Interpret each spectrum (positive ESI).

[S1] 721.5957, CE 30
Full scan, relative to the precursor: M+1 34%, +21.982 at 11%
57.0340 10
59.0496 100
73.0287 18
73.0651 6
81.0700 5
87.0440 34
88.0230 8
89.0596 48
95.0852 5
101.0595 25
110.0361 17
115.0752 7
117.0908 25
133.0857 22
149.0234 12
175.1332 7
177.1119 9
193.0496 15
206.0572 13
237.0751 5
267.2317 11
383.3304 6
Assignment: Fragments with one fitting formula: 117.0908 C6H13O2+, 115.0752 C6H11O2+, 101.0595 C5H9O2+, 95.0852 C7H11+, 89.0596 C4H9O2+, 87.0440 C4H7O2+, 81.0700 C6H9+, 73.0651 C4H9O+, 73.0287 C3H5O2+, 59.0496 C3H7O+, 57.0340 C3H5O+. No confident formula. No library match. Retention 13.2 min.

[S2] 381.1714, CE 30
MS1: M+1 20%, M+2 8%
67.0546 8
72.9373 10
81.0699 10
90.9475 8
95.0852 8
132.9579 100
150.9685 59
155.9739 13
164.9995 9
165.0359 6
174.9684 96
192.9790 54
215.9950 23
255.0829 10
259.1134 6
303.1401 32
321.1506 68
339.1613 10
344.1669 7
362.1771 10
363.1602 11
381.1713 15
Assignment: Neutral losses: H2O to 363.1602, C2H4O2 to 321.1506. Fragments with one fitting formula: 95.0852 C7H11+, 81.0699 C6H9+, 67.0546 C5H7+. No confident formula. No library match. Retention 13.3 min.

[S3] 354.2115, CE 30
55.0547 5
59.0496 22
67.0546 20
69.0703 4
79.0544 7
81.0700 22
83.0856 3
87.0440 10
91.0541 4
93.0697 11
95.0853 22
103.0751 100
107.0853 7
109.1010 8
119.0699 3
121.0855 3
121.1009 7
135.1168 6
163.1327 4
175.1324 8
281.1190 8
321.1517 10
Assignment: Ranked ion formulas (unconfirmed): C15H32NO8+, score 0.84. Top candidate: [M+NH4]+ of C15H28O8. Under C15H32NO8+: fragments: 175.1324 C9H19O3+, 135.1168 C10H15+, 121.1009 C9H13+, 109.1010 C8H13+, 107.0853 C8H11+, 103.0751 C5H11O2+, 95.0853 C7H11+, 93.0697 C7H9+, 87.0440 C4H7O2+, 81.0700 C6H9+, 79.0544 C6H7+, 69.0703 C5H9+, 67.0546 C5H7+, 59.0496 C3H7O+, 55.0547 C4H7+. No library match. The spectrum may be mixed. Retention 13.3 min.

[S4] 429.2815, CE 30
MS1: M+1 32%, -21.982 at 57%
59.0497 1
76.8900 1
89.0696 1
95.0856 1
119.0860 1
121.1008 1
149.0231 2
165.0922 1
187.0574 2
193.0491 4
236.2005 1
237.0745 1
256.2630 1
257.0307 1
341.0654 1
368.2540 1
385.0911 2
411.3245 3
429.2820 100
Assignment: The ion is C21H42NaO7+. This ion alone may not settle the call. Retention 13.4 min.

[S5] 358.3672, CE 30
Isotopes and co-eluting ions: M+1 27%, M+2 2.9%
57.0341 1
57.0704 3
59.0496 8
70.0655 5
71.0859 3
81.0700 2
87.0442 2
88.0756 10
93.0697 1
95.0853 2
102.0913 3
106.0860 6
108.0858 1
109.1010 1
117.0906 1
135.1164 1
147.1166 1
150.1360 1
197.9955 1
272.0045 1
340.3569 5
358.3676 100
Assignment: The ion is C22H48NO2+. This scan alone may not settle the call. Retention 13.4 min.
Peak formulas, by exact mass: 358.3676: precursor | 340.3569: C22H46NO+ (H2O lost) | 135.1164: C10H15+ | 117.0906: C6H13O2+ | 109.1010: C8H13+ | 95.0853: C7H11+ | 93.0697: C7H9+ | 87.0442: C4H7O2+ | 81.0700: C6H9+ | 71.0859: C5H11+ | 59.0496: C3H7O+ | 57.0704: C4H9+ | 57.0341: C3H5O+

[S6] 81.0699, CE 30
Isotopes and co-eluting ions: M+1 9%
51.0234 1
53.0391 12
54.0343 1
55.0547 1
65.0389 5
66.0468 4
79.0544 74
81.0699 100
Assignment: The ion is C6H9+. Possibly formed in the source. Retention 13.4 min.

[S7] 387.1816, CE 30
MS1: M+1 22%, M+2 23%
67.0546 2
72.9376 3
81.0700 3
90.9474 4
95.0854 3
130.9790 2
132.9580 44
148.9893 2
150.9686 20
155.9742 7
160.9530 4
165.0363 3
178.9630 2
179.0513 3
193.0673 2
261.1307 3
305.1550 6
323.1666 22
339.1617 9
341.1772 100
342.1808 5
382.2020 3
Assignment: Neutral losses: CH2O2 to 341.1772, CH2O2 + H2O to 323.1666. No confident formula. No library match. Retention 13.5 min.

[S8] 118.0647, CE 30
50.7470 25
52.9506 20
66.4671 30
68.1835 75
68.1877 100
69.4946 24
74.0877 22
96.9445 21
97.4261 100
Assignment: Best ion formula, uncertain: C8H8N+. Much of the strong signal is not assigned to this ion. The spectrum may be mixed. Retention 13.5 min.

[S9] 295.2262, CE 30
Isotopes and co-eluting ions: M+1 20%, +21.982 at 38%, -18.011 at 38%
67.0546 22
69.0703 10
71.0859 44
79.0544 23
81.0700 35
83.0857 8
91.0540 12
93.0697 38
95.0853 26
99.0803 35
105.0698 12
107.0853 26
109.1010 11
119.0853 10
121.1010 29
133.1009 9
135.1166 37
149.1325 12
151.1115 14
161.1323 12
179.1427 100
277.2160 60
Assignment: Likely formula C18H30O3 ([M+H]+, ion C18H31O3+). Likely class: Fatty Acyls. Retention 13.5 min.
Peak formulas, by exact mass: 277.2160: C18H29O2+ (H2O lost) | 179.1427: C12H19O+ (C6H12O2 lost) | 161.1323: C12H17+ (C6H14O3 lost) | 151.1115: C10H15O+ (C8H16O2 lost) | 149.1325: C11H17+ (C7H14O3 lost) | 135.1166: C10H15+ (C8H16O3 lost) | 121.1010: C9H13+ (C9H18O3 lost) | 119.0853: C9H11+ (C9H20O3 lost) | 109.1010: C8H13+ (C10H18O3 lost) | 107.0853: C8H11+ (C10H20O3 lost) | 105.0698: C8H9+ (C10H22O3 lost) | 99.0803: C6H11O+ (C12H20O2 lost) | 95.0853: C7H11+ | 93.0697: C7H9+ | 91.0540: C7H7+ | 83.0857: C6H11+ | 81.0700: C6H9+ | 79.0544: C6H7+ | 71.0859: C5H11+ | 69.0703: C5H9+ | 67.0546: C5H7+

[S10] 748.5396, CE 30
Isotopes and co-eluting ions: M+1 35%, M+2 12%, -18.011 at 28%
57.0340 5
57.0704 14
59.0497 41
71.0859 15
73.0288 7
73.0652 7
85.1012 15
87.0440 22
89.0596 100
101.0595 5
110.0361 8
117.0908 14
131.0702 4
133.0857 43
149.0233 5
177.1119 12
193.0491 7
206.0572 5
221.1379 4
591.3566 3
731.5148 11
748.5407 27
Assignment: [M+NH4]+ of C36H74O14; a weak lead is CCCCCCCCCCOCCOCCOCCOCCOCCOCCOCCOCCOCCOCCOCCOCCOCCO or something close to it. Likely class: Organooxygen compounds. Retention 13.5 min.
Peak formulas, by exact mass: 748.5407: precursor | 731.5148: C36H75O14+ (NH3 lost) | 193.0491: C10H9O4+ | 177.1119: C8H17O4+ | 149.0233: C8H5O3+ | 131.0702: C6H11O3+ | 117.0908: C6H13O2+ | 101.0595: C5H9O2+ | 89.0596: C4H9O2+ | 87.0440: C4H7O2+ | 85.1012: C6H13+ | 73.0652: C4H9O+ | 73.0288: C3H5O2+ | 71.0859: C5H11+ | 59.0497: C3H7O+ | 57.0704: C4H9+ | 57.0340: C3H5O+
Candidates for C36H74O14 [M+NH4]+, with the chance of each: CCCCCCCCCCOCCOCCOCCOCCOCCOCCOCCOCCOCCOCCOCCOCCOCCO, p=57% | other, p=43%

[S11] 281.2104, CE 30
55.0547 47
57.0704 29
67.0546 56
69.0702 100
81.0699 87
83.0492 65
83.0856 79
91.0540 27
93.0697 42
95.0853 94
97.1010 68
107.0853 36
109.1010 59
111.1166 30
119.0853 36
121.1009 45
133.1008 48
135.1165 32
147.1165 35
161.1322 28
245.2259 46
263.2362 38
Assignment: Ranked ion formulas (unconfirmed): C17H29O3+, score 0.96. Under C17H29O3+: peaks explained: 161.1322 C12H17+, 147.1165 C11H15+, 135.1165 C10H15+, 121.1009 C9H13+, 119.0853 C9H11+, 111.1166 C8H15+, 109.1010 C8H13+, 107.0853 C8H11+, 97.1010 C7H13+, 95.0853 C7H11+, 93.0697 C7H9+, 91.0540 C7H7+, 83.0856 C6H11+, 83.0492 C5H7O+, 81.0699 C6H9+, 69.0702 C5H9+, 67.0546 C5H7+, 57.0704 C4H9+, 55.0547 C4H7+. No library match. The spectrum may be mixed. Retention 13.6 min.

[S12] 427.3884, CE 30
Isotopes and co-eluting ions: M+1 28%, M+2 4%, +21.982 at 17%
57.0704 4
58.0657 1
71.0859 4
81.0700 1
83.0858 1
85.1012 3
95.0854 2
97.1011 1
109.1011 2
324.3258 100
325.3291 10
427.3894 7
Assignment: [M+H]+ of C25H50N2O3; a weak lead is carboxymethyl-dimethyl-[3-(octadecanoylamino)propyl]azanium, CCCCCCCCCCCCCCCCCC(=O)NCCC[N+](C)(C)CC(=O)[O-] or something close to it. Likely class: Carboxylic acids and derivatives. Retention 13.7 min.
Peak formulas, by exact mass: 427.3894: precursor | 324.3258: C21H42NO+ (C4H9NO2 lost) | 57.0704: C4H9+
Candidates for C25H50N2O3 [M+H]+, with the chance of each: carboxymethyl-dimethyl-[3-(octadecanoylamino)propyl]azanium, CCCCCCCCCCCCCCCCCC(=O)NCCC[N+](C)(C)CC(=O)[O-], p=53% | CC(C)CCCCCCCCCCCCCCC(=O)NCCC[N+](C)(C)CC(=O)[O-], p=3% | other, p=44%

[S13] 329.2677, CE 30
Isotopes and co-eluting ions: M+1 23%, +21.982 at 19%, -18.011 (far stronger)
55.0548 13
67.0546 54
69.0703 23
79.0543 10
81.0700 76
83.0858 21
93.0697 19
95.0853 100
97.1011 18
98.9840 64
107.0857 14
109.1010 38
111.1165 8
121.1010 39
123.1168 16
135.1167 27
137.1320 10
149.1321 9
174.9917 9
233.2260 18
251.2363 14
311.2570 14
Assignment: Likely formula C19H36O4 ([M+H]+, ion C19H37O4+). Likely class: Fatty Acyls. Retention 13.8 min.
Peak formulas, by exact mass: 311.2570: C19H35O3+ (H2O lost) | 251.2363: C17H31O+ (C2H6O3 lost) | 233.2260: C17H29+ (C2H8O4 lost) | 149.1321: C11H17+ (C8H20O4 lost) | 137.1320: C10H17+ (C9H20O4 lost) | 135.1167: C10H15+ (C9H22O4 lost) | 123.1168: C9H15+ | 121.1010: C9H13+ | 111.1165: C8H15+ | 109.1010: C8H13+ | 107.0857: C8H11+ | 97.1011: C7H13+ | 95.0853: C7H11+ | 93.0697: C7H9+ | 83.0858: C6H11+ | 81.0700: C6H9+ | 79.0543: C6H7+ | 69.0703: C5H9+ | 67.0546: C5H7+ | 55.0548: C4H7+

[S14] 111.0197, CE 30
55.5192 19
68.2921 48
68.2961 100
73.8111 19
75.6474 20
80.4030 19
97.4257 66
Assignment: Reads as inorganic or metal-containing ion. This scan alone may not settle the call. Retention 13.9 min.

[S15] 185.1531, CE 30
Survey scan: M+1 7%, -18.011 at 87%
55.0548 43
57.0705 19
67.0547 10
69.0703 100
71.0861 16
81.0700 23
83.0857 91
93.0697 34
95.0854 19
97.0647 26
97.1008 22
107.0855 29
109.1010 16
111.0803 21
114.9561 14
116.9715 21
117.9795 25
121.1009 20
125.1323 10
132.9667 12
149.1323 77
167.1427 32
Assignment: Likely delta-Undecalactone, CCCCCCC1CCCC(=O)O1 or a close isomer (C11H20O2, [M+H]+). Retention 13.9 min.
Peak formulas, by exact mass: 167.1427: C11H19O+ (H2O lost) | 149.1323: C11H17+ (2 H2O lost) | 125.1323: C9H17+ (C2H4O2 lost) | 121.1009: C9H13+ (C2H8O2 lost) | 111.0803: C7H11O+ (C4H10O lost) | 109.1010: C8H13+ (C3H8O2 lost) | 107.0855: C8H11+ (C3H10O2 lost) | 97.1008: C7H13+ (C4H8O2 lost) | 97.0647: C6H9O+ (C5H12O lost) | 95.0854: C7H11+ (C4H10O2 lost) | 93.0697: C7H9+ (C4H12O2 lost) | 83.0857: C6H11+ (C5H10O2 lost) | 81.0700: C6H9+ (C5H12O2 lost) | 71.0861: C5H11+ (C6H10O2 lost) | 69.0703: C5H9+ (C6H12O2 lost) | 67.0547: C5H7+ (C6H14O2 lost) | 57.0705: C4H9+ (C7H12O2 lost) | 55.0548: C4H7+ (C7H14O2 lost)
Candidates, with the chance of each: delta-Undecalactone, CCCCCCC1CCCC(=O)O1 as [M+H]+, p=15% | 11-hydroxyundecanoic acid, O=C(O)CCCCCCCCCCO as [M+H-H2O]+, p=6% | CCCCCCC1(C)CCC(=O)O1 as [M+H]+, p=4% | other, p=75%

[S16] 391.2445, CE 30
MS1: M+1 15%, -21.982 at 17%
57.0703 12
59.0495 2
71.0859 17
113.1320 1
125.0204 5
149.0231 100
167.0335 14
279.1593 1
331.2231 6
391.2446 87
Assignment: Ranked ion formulas (unconfirmed): C21H36NaO5+, score 0.54. Top candidate: [M+Na]+ of C21H36O5. Under C21H36NaO5+: fragment formulas: 331.2231 C19H32NaO3+, 167.0335 C8H7O4+, 149.0231 C8H5O3+, 125.0204 C4H6NaO3+, 71.0859 C5H11+, 57.0703 C4H9+. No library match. Retention 14.2 min.

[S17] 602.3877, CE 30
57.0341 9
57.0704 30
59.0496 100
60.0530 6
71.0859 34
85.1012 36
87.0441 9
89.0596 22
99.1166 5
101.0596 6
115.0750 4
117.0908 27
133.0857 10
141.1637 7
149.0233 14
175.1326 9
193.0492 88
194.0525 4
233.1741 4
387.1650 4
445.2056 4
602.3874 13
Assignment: Fragments with one fitting formula: 141.1637 C10H21+, 117.0908 C6H13O2+, 101.0596 C5H9O2+, 89.0596 C4H9O2+, 87.0441 C4H7O2+, 85.1012 C6H13+, 71.0859 C5H11+, 59.0496 C3H7O+, 57.0704 C4H9+, 57.0341 C3H5O+. No confident formula. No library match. The spectrum may be mixed. Retention 14.2 min.

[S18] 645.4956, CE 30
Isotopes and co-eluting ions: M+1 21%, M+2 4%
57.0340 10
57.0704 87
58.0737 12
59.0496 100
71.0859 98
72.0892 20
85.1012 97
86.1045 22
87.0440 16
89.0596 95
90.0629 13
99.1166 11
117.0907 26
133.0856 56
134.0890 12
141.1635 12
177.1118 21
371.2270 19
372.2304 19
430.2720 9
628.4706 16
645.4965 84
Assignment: Likely formula C32H66O11 ([M+NH4]+, ion C32H70NO11+). Likely class: Organooxygen compounds. The selected precursor is its M+1 isotope peak. Retention 14.3 min.

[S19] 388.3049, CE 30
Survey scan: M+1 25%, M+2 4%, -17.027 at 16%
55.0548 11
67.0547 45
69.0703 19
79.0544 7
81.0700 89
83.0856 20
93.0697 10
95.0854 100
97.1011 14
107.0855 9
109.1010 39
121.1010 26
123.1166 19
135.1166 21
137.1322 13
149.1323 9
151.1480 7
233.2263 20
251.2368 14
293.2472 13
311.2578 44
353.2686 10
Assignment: [M+NH4]+ of C21H38O5; a weak lead is 1,4r-diacetoxy-2r-hydroxy-n-heptadeca-16-ene, C=CCCCCCCCCCCCC(CC(O)COC(C)=O)OC(C)=O or something close to it. Retention 14.4 min.
Peak formulas, by exact mass: 353.2686: C21H37O4+ (H2O + NH3 lost) | 311.2578: C19H35O3+ (C2H7NO2 lost) | 293.2472: C19H33O2+ (C2H9NO3 lost) | 251.2368: C17H31O+ (C4H11NO4 lost) | 151.1480: C11H19+ | 149.1323: C11H17+ | 137.1322: C10H17+ | 135.1166: C10H15+ | 123.1166: C9H15+ | 121.1010: C9H13+ | 109.1010: C8H13+ | 107.0855: C8H11+ | 97.1011: C7H13+ | 95.0854: C7H11+ | 93.0697: C7H9+ | 83.0856: C6H11+ | 81.0700: C6H9+ | 79.0544: C6H7+ | 69.0703: C5H9+ | 67.0547: C5H7+ | 55.0548: C4H7+
Candidates for C21H38O5 [M+NH4]+, with the chance of each: 1,4r-diacetoxy-2r-hydroxy-n-heptadeca-16-ene, C=CCCCCCCCCCCCC(CC(O)COC(C)=O)OC(C)=O, p=23% | 1,2r-diacetoxy-4r-hydroxy-n-heptadeca-16-ene, C=CCCCCCCCCCCCC(O)CC(COC(C)=O)OC(C)=O, p=10% | [(2R,4R)-2-acetyloxy-1-hydroxyheptadec-16-en-4-yl] acetate, C=CCCCCCCCCCCCC(CC(CO)OC(C)=O)OC(C)=O, p=6% | other, p=61%

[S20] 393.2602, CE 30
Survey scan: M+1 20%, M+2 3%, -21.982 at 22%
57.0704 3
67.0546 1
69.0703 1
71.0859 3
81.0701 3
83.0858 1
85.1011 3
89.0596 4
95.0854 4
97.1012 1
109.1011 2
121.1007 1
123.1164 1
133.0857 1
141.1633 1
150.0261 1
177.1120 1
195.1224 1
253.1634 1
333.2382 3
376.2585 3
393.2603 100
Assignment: Likely formula C21H38O5 ([M+Na]+, ion C21H38NaO5+). Retention 14.4 min.
Peak formulas, by exact mass: 393.2603: precursor | 333.2382: C19H34NaO3+ (C2H4O2 lost) | 195.1224: C8H19O5+ (C13H19Na lost) | 141.1633: C10H21+ | 123.1164: C9H15+ | 121.1007: C9H13+ | 109.1011: C8H13+ | 97.1012: C7H13+ | 95.0854: C7H11+ | 85.1011: C6H13+ | 83.0858: C6H11+ | 81.0701: C6H9+ | 71.0859: C5H11+ | 69.0703: C5H9+ | 67.0546: C5H7+ | 57.0704: C4H9+

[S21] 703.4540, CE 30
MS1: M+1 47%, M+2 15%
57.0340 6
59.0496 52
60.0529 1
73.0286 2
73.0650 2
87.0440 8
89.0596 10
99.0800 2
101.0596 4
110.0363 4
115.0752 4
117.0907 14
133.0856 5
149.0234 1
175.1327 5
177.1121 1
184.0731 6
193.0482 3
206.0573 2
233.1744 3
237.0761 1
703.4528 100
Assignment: Fragments with one fitting formula: 117.0907 C6H13O2+, 115.0752 C6H11O2+, 101.0596 C5H9O2+, 89.0596 C4H9O2+, 87.0440 C4H7O2+, 59.0496 C3H7O+, 57.0340 C3H5O+. No confident formula. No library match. Retention 14.8 min.

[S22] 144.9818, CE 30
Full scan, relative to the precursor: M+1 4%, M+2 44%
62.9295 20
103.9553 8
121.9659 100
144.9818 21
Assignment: Reads as inorganic or metal-containing ion. Retention 15.0 min.

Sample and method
MS platform: Thermo Scientific Q Exactive Plus
MassIVE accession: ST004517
